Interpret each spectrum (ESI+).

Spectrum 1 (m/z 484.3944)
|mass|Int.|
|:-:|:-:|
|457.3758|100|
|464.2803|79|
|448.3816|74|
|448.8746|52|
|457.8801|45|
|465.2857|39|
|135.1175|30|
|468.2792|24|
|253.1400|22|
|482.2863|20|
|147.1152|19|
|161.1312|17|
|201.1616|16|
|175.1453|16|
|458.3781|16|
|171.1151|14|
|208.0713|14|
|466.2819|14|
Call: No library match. No confident formula. Small ions: 135.1175 C10H15+. Observed at 266 s.

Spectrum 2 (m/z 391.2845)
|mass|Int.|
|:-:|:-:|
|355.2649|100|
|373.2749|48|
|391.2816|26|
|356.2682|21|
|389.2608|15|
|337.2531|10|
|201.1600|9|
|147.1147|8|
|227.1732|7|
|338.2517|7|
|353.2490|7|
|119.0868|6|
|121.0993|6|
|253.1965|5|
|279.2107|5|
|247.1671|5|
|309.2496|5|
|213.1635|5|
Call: Composition C24H39O4+; not identified further. This scan alone may not settle the call. Observed at 266 s.

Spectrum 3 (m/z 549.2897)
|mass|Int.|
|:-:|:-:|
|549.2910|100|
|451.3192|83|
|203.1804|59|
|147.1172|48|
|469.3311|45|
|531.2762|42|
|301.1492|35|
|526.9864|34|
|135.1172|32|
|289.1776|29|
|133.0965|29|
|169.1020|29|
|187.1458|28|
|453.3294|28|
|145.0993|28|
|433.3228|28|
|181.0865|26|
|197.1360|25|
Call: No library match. No confident formula. Mass differences fit H2O to 531.2762, SO3 to 469.3311. Small ions: 147.1172 C11H15+, 135.1172 C10H15+. Observed at 274 s.

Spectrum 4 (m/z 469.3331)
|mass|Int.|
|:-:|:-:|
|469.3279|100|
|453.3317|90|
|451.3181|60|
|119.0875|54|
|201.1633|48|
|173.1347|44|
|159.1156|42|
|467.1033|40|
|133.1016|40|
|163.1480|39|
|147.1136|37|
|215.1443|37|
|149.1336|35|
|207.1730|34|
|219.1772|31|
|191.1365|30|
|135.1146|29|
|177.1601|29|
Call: Composition C30H45O4+; not identified further. Much of the strong signal is not assigned to this ion. Observed at 277 s.

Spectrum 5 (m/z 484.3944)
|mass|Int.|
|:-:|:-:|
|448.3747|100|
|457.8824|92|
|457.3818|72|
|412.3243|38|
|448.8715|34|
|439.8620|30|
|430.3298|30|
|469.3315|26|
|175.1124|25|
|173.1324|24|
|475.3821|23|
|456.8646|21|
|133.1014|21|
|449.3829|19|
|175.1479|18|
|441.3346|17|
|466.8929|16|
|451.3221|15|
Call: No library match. No confident formula. Mass differences fit HCN to 457.3818. Small ions: 173.1324 C13H17+, 133.1014 C10H13+. Observed at 279 s.

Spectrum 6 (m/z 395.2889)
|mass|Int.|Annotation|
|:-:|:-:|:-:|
|395.2881|100|C22H39N2O4+ precursor|
|377.2794|37|C22H37N2O3+|
|359.2676|23|C22H35N2O2+|
|87.0925|12|C4H11N2+|
|245.1904|10|C17H25O+|
|378.2840|7||
|330.2416|7|C21H32NO2+|
|227.1787|6||
|147.0788|6|C10H11O+|
|140.0654|5||
|331.2478|5|C21H33NO2+•|
|341.2544|4||
|171.1162|4|C13H15+|
|273.1909|4||
|123.1124|4||
|151.0822|4||
|193.1277|4||
|360.2625|4||
Call: Tentative composition C22H39N2O4+. This scan alone may not settle the call. (p = 0.68). Observed at 279 s.

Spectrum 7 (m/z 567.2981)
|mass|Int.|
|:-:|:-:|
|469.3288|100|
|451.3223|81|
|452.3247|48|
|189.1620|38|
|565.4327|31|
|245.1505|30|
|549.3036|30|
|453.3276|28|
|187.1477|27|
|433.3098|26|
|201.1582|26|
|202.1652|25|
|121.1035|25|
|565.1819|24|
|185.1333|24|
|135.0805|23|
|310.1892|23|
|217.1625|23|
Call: Tentative composition C30H47O8S+. Observed at 274 s.

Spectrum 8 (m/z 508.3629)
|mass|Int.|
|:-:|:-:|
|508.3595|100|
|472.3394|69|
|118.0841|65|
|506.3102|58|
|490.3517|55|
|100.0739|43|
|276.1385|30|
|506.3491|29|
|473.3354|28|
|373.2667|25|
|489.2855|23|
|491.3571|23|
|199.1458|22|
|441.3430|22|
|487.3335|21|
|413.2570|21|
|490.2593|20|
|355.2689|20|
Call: Tentative composition C29H50NO6+. Observed at 275 s.

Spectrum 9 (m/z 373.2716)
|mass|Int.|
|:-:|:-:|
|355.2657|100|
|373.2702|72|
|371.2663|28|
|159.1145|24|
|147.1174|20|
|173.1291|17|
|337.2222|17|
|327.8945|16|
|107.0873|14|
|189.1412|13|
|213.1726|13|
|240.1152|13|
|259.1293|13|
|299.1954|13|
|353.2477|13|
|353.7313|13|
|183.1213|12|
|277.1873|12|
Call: Composition C24H37O3+; not identified further. This scan alone may not settle the call. Observed at 263 s.

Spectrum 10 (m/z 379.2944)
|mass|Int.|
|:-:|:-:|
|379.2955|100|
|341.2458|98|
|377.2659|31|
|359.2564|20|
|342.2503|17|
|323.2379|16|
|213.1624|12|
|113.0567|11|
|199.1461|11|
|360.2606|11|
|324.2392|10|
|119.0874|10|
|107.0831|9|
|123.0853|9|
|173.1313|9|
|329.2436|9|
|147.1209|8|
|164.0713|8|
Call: Tentative composition C22H39N2O3+. This scan alone may not settle the call. Much of the strong signal is not assigned to this ion. Observed at 277 s.

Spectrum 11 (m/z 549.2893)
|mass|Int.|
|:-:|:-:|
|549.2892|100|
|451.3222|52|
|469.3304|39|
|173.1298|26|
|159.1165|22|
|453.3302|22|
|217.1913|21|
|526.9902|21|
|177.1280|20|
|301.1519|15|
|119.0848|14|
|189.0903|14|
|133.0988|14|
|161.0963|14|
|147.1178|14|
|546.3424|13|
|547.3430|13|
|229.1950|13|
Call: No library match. No confident formula. Mass differences fit SO3 to 469.3304. Small ions: 159.1165 C12H15+, 119.0848 C9H11+. Observed at 273 s.

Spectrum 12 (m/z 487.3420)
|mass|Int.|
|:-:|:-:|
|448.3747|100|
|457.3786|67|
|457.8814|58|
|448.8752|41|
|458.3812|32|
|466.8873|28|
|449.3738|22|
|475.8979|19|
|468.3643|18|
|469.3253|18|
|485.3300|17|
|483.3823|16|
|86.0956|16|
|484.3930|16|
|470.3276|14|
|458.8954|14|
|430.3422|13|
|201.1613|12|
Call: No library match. No confident formula. Small ions: 86.0956 C5H12N+. Observed at 280 s.

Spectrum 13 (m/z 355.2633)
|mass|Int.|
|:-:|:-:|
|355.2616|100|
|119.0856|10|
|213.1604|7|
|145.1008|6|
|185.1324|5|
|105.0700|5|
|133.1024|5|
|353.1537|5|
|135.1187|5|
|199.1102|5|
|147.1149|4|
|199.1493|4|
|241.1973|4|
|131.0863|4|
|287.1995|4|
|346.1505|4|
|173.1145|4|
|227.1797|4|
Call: Tentative composition C24H35O2+. Observed at 266 s.

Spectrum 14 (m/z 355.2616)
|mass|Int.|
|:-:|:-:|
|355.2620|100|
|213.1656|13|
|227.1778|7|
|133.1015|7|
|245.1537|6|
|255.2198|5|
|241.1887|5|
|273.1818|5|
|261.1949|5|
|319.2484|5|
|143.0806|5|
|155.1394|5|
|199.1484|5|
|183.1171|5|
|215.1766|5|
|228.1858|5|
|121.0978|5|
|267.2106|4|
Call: Composition C24H35O2+; not identified further. This scan alone may not settle the call. Observed at 267 s.

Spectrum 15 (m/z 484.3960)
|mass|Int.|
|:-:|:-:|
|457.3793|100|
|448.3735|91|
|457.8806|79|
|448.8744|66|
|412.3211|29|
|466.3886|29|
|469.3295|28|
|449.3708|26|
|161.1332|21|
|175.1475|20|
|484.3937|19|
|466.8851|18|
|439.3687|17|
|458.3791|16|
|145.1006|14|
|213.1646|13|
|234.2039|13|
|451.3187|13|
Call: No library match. No confident formula. Mass differences fit 2 H2O to 448.3735. Small ions: 145.1006 C11H13+. Observed at 277 s.

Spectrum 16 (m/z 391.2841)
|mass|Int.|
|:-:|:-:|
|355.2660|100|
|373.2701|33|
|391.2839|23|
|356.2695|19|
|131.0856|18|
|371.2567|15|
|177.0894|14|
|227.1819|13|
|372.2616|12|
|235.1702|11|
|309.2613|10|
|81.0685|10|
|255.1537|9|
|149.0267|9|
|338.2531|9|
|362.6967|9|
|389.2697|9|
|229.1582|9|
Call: Composition C24H39O4+; not identified further. Observed at 268 s.

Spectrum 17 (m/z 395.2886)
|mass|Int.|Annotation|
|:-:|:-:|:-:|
|395.2906|100|C22H39N2O4+ precursor|
|377.2787|27|C22H37N2O3+|
|359.2676|13|C22H35N2O2+|
|360.2531|11|C22H34NO3+|
|330.2415|10|C21H32NO2+|
|378.2857|9|C22H38N2O3+•|
|175.0734|7|C11H11O2+|
|87.0944|5||
|163.0771|5||
|341.2469|5||
|129.0693|4|C10H9+|
|175.1087|4||
|199.1132|3||
|143.0848|3|C11H11+|
|164.0710|3|C9H10NO2+|
|361.2797|3||
|109.1017|3|C8H13+|
|227.1385|3|C11H19N2O3+|
Call: Tentative composition C22H39N2O4+. This scan alone may not settle the call. (p = 0.70). Observed at 278 s.

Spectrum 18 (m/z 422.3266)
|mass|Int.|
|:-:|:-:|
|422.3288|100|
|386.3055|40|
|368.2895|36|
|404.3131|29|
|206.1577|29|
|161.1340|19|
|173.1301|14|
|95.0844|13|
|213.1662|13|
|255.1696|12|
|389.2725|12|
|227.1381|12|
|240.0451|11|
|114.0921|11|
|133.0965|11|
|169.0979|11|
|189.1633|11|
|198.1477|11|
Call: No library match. No confident formula. Mass differences fit H2O to 404.3131, 2 H2O to 386.3055. Small ions: 114.0921 C6H12NO+. Observed at 269 s.

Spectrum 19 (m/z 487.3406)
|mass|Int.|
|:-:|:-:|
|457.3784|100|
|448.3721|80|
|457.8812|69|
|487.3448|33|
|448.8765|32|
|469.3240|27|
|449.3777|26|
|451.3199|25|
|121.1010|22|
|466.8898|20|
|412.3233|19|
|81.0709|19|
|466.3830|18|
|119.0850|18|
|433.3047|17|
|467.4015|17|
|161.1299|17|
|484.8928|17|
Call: Tentative composition C30H47O5+. This scan alone may not settle the call. Much of the strong signal is not assigned to this ion. Observed at 279 s.

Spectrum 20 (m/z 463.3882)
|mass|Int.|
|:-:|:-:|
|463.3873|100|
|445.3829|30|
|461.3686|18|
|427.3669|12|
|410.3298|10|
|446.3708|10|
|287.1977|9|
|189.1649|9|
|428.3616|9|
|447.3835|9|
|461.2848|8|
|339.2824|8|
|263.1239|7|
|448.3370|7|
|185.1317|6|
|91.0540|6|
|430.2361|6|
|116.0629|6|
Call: Tentative composition C28H51N2O3+. This scan alone may not settle the call. Observed at 280 s.

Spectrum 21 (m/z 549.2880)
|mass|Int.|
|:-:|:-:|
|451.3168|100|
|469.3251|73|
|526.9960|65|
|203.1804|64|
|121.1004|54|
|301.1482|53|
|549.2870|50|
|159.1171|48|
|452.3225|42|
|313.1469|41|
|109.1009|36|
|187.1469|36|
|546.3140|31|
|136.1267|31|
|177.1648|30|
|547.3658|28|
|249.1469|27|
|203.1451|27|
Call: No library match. No confident formula. Small ions: 159.1171 C12H15+, 121.1004 C9H13+, 109.1009 C8H13+. Observed at 273 s.

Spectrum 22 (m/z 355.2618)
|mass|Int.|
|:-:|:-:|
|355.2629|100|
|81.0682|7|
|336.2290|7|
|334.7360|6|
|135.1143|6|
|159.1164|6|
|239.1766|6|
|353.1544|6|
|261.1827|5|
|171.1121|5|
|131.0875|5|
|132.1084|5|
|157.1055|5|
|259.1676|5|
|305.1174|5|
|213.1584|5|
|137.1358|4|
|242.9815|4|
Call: Tentative composition C24H35O2+. This scan alone may not settle the call. Observed at 269 s.

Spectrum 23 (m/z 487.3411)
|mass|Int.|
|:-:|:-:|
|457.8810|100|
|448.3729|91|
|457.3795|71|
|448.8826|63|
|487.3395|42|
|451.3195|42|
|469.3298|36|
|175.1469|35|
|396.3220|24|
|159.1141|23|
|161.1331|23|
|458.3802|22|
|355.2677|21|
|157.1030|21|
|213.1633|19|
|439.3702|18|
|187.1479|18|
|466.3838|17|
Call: Tentative composition C30H47O5+. Much of the strong signal is not assigned to this ion. Observed at 277 s.

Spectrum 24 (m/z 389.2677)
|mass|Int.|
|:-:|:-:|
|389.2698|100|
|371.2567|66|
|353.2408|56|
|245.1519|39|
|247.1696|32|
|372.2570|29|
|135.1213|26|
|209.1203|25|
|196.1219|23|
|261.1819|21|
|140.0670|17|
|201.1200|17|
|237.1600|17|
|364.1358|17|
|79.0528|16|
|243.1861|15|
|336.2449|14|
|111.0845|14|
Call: Tentative composition C24H37O4+. Observed at 263 s.

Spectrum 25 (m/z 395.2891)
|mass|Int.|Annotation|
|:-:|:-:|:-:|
|395.2899|100|C22H39N2O4+ precursor|
|377.2805|44|C22H37N2O3+|
|378.2778|9||
|359.2711|8||
|273.1838|6||
|231.1365|5||
|190.1307|5||
|393.2188|5||
|147.0769|4|C5H11N2O3+|
|331.2469|4||
|393.1974|4||
|163.0763|3||
|152.0814|3||
|175.1111|3|C12H15O+|
|245.1937|3||
|247.2024|3|C12H27N2O3+|
|324.7110|3||
|376.2436|3||
Call: Tentative composition C22H39N2O4+. This scan alone may not settle the call. (p = 0.79). Observed at 276 s.

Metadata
Species: Mus musculus
Acquired on: maXis
Material: feces
Study: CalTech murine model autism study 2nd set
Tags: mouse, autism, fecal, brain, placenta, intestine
